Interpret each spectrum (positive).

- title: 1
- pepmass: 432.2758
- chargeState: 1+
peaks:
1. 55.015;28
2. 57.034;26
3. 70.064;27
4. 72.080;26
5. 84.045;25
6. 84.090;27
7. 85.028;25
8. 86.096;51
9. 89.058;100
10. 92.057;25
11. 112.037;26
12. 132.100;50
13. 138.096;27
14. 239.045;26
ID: Low-mass fragments fit 89.058 C4H9O2+, 86.096 C5H12N+, 85.028 C4H5O2+, 84.045 C4H6NO+, 72.080 C4H10N+, 70.064 C4H8N+, 57.034 C3H5O+. Commonly read as 89.058 (polyethylene glycol unit), 86.096 (leucine or isoleucine immonium), 84.045 (glutamate or glutamine fragment), though other structures fit. Retention time: 1232 s.

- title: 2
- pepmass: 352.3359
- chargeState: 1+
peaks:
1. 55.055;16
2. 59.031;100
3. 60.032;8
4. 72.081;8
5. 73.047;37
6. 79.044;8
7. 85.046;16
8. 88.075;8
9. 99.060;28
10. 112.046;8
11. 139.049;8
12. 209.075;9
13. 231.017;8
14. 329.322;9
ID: Low-mass fragments fit 139.049 C6H7N2O2+, 88.075 C4H10NO+. Retention time: 1234 s.

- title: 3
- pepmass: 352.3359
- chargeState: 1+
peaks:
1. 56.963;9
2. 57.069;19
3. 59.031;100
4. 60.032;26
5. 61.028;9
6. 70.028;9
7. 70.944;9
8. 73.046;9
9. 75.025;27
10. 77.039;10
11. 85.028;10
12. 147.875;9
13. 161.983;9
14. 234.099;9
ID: Low-mass fragments fit 85.028 C4H5O2+, 77.039 C6H5+, 70.028 C3H4NO+, 61.028 C2H5O2+, 57.069 C4H9+. Retention time: 1235 s.

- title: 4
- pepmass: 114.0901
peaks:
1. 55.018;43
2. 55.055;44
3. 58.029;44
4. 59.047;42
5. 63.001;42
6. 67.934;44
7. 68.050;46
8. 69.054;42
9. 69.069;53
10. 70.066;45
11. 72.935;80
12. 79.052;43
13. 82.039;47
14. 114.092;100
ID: C6H12NO+; most likely C6H11NO as [M+H]+. No structure assigned. Retention time: 1236 s.

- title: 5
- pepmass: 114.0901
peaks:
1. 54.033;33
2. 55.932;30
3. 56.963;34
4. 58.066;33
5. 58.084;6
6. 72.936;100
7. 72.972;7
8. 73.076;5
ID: Ion formula C6H12NO+; adduct and structure open. A better scan would help confirm this. Much of the strong signal is not assigned to this ion. Retention time: 1236 s.

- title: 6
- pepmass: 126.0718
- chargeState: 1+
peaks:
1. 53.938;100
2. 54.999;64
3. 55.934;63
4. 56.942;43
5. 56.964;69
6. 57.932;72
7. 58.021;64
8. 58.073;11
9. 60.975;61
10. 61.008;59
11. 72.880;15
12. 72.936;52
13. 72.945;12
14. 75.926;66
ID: Likely inorganic or metal-containing ion. A better scan would help confirm this. Retention time: 1238 s.

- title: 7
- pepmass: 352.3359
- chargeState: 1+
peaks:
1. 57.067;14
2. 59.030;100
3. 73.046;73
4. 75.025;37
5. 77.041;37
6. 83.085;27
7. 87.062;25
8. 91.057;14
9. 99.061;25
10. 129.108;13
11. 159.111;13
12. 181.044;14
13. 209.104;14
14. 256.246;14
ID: Low-mass fragments fit 83.085 C6H11+. Retention time: 1240 s.

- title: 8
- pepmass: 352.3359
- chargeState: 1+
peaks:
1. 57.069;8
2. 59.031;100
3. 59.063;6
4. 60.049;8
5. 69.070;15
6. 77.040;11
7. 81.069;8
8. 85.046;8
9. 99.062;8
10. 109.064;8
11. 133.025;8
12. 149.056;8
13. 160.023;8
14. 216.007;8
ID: Low-mass fragments fit 81.069 C6H9+, 69.070 C5H9+, 57.069 C4H9+. Retention time: 1240 s.

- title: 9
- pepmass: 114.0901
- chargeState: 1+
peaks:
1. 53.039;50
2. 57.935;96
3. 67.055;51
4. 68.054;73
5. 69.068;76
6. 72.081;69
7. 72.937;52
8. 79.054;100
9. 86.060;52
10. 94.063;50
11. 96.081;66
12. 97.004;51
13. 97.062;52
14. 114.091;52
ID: Ion formula C6H12NO+; adduct and structure open. A better scan would help confirm this. Retention time: 1241 s.

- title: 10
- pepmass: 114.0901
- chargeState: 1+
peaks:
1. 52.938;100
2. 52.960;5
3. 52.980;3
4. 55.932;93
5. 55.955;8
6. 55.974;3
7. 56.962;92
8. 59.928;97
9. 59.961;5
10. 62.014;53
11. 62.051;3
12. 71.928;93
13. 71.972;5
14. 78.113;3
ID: Best ion formula, uncertain: C6H12NO+. A better scan would help confirm this. Much of the strong signal is not assigned to this ion. Retention time: 1241 s.

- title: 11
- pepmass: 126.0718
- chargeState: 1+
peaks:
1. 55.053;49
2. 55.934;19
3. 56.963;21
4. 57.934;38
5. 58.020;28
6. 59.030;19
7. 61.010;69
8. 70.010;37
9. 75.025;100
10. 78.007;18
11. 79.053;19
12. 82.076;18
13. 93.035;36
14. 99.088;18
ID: Likely inorganic or metal-containing ion. A better scan would help confirm this. Retention time: 1242 s.

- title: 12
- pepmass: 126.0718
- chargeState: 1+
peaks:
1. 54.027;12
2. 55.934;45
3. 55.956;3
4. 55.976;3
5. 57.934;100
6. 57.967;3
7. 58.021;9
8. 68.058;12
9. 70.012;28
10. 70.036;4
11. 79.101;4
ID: Likely inorganic or metal-containing ion. Retention time: 1243 s.

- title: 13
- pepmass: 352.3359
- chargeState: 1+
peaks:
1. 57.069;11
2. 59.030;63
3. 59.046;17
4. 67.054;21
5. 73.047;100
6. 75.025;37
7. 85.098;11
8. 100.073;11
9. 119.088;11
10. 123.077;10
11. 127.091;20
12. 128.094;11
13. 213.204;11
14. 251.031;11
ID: Low-mass fragments fit 67.054 C5H7+, 57.069 C4H9+. Retention time: 1245 s.

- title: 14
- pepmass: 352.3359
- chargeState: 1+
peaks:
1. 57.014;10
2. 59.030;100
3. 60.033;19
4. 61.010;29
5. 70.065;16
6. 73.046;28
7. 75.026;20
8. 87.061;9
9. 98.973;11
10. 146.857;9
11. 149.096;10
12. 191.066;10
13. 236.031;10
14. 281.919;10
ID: Low-mass fragments fit 149.096 C10H13O+, 70.065 C4H8N+. Commonly read as 70.065 (proline immonium), though other structures fit. Retention time: 1245 s.

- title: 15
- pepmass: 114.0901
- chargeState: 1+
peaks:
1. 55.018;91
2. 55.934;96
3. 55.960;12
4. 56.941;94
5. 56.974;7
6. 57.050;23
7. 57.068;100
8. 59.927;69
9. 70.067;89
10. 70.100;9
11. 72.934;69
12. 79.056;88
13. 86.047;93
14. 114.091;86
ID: Best ion formula, uncertain: C6H12NO+. Retention time: 1246 s.

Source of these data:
Species: Brachypodium distachyon and Pseudomonas fluorescens
Acquired on: 6520 Quadrupole Time-of-Flight LC/MS
Preparation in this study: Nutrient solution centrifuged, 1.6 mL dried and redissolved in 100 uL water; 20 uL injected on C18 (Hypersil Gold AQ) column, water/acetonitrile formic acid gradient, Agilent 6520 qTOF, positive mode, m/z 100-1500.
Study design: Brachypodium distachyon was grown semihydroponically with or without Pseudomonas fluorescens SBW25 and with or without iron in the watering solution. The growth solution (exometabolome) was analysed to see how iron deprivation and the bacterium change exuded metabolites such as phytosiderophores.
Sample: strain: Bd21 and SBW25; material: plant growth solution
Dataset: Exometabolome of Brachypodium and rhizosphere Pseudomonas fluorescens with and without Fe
